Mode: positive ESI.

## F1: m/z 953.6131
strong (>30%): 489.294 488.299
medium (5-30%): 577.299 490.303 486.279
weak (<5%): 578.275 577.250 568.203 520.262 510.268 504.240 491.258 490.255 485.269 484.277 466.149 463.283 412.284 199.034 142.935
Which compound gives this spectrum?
Tentatively glycocholic acid, CC(CCC(=O)NCC(=O)O)C1CCC2C3C(O)CC4CC(O)CCC4(C)C3CC(O)C12C or a related isomer (C26H43NO6, [2M+Na]+). This ion alone may not settle the call. (p = 0.59). It comes off at 4.2 min.
Annotated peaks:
  578.275: C31H41NNaO8+
  484.277: C21H42NO11+

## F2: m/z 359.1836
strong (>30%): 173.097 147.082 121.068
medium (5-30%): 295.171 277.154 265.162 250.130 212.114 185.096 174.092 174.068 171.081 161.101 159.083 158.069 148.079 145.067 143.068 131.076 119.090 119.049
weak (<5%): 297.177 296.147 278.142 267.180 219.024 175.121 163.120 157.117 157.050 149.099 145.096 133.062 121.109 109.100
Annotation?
C21H27O5+; most likely C21H26O5 as [M+H]+. No structure assigned. (p = 0.80). It comes off at 4.2 min.
Annotated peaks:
  295.171: C20H23O2+ (loss of CH2O2 + H2O)
  265.162: C19H21O+ (loss of C2H6O4)
  185.096: C13H13O+ (loss of C8H14O4)
  173.097: C12H13O+ (loss of C9H14O4)
  171.081: C12H11O+ (loss of C9H16O4)
  157.050: C7H9O4+
  147.082: C10H11O+
  119.049: C8H7O+

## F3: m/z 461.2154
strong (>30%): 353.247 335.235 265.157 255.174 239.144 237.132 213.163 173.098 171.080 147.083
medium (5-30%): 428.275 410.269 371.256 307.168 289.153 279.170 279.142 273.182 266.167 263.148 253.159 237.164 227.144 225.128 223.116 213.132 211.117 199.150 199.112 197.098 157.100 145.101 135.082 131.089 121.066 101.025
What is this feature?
[M+H]+ of C25H32O8, probably Prednisolone hemisuccinate, CC12C=CC(=O)C=C1CCC1C2C(O)CC2(C)C1CCC2(O)C(=O)COC(=O)CCC(=O)O. (p = 0.78). It comes off at 4.4 min.
Chance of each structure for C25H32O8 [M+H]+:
  Prednisolone hemisuccinate, CC12C=CC(=O)C=C1CCC1C2C(O)CC2(C)C1CCC2(O)C(=O)COC(=O)CCC(=O)O: 78%
  CC12C=CC(=O)C=C1CCC1C2C(O)CC2(C)C1CCC2(OC(=O)CCC(=O)O)C(=O)CO: 5%
  none of these: 17%
Annotated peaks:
  307.168: C21H23O2+ (loss of C4H10O6)
  263.148: C12H23O6+ (loss of C13H10O2)
  255.174: C18H23O+
  253.159: C18H21O+
  239.144: C17H19O+
  237.164: C18H21+
  227.144: C16H19O+
  225.128: C16H17O+
  213.163: C16H21+
  199.150: C15H19+
  199.112: C14H15O+
  197.098: C14H13O+
  173.098: C12H13O+
  171.080: C12H11O+
  145.101: C11H13+
  135.082: C9H11O+
  121.066: C8H9O+
  101.025: C4H5O3+

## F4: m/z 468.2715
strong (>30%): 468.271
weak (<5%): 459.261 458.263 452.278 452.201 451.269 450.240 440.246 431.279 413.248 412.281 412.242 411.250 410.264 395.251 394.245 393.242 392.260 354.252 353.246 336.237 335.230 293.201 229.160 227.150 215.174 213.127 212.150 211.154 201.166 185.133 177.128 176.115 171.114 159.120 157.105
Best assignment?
Mass differences fit C2H4 to 440.246, C2H5NO2 to 393.242. It comes off at 4.9 min.

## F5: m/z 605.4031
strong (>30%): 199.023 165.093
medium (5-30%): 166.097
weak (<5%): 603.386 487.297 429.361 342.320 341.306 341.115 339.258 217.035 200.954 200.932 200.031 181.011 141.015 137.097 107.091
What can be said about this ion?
C35H57O8+; most likely C35H56O8 as [M+H]+. No structure assigned. Likely class: Prenol lipids. (p = 0.73). It comes off at 6.7 min.
Annotated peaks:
  217.035: C8H9O7+
  165.093: C10H13O2+

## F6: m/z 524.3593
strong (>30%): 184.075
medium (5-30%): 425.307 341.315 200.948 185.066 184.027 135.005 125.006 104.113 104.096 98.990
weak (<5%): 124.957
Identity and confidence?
Best ion formula, uncertain: C26H53NO7P+. What was isolated is the M+2 isotope of that ion. (p = 0.52). It comes off at 6.9 min.

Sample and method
Source given for the study: animalia
Instrument: maXis
Preparation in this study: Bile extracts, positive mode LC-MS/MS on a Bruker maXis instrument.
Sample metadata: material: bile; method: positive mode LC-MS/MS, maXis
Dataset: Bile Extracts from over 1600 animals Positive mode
